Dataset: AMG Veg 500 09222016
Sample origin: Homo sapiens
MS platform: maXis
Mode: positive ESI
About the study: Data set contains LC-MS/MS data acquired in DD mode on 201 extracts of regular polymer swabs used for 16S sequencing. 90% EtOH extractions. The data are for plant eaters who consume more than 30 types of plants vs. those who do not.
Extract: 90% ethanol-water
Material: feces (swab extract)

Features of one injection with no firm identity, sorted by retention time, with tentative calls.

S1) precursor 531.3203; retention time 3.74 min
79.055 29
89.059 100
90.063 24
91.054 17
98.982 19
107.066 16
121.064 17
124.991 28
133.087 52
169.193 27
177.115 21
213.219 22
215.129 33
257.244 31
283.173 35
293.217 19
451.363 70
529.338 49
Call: C24H51O10S+; most likely C24H50O10S as [M+H]+. No structure assigned.

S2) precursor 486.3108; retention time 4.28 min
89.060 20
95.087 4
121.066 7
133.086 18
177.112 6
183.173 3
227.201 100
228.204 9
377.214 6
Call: By mass alone: 133.086 C6H13O3+, 89.060 C4H9O2+.

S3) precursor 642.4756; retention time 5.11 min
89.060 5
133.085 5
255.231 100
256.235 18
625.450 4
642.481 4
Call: Likely CCCCCCCCCCCCCC(=O)OCCOCCOCCOCCOCCOCCOCCOCCOCCO or a close isomer (C32H64O11, [M+NH4]+). Likely class: Fatty Acyls.
Peaks:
m/z 89.060 C4H9O2+
m/z 133.085 C6H13O3+
m/z 255.231 C16H31O2+
m/z 642.481 C32H68NO11+ (precursor)
Possible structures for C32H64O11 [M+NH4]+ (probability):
0.73 CCCCCCCCCCCCCC(=O)OCCOCCOCCOCCOCCOCCOCCOCCOCCO
0.27 something else

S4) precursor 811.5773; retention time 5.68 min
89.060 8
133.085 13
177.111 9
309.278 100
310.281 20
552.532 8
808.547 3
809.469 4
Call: Tentatively CCCCCCCCC=CCCCCCCCC(=O)OCCOCCOCCOCCOCCOCCOCCOCCOCCOCCOCCOCCO or a related isomer (C42H82O14, [M+H]+).
Peaks:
m/z 89.060 C4H9O2+
m/z 133.085 C6H13O3+
m/z 177.111 C8H17O4+
m/z 309.278 C20H37O2+
Possible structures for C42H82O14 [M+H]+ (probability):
0.59 CCCCCCCCC=CCCCCCCCC(=O)OCCOCCOCCOCCOCCOCCOCCOCCOCCOCCOCCOCCO
0.04 CCCCCCCCC=CCCCCCCCC(=O)C(O)COCCOCCOCCOCCOCCOCCOCCOCCOCCOCCOCCO
0.37 something else

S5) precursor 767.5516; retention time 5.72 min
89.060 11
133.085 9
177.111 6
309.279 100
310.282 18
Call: Best ion formula, uncertain: C40H79O13+.
Peaks:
m/z 89.060 C4H9O2+
m/z 133.085 C6H13O3+
m/z 177.111 C8H17O4+
m/z 309.279 C20H37O2+
Possible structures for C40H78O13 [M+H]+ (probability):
0.14 CCCCCCCCC=CCCCCCCCC(=O)OCCOCCOCCOCCOCCOCCOCCOCCOCCOCCOCCO (in silico)
0.86 something else
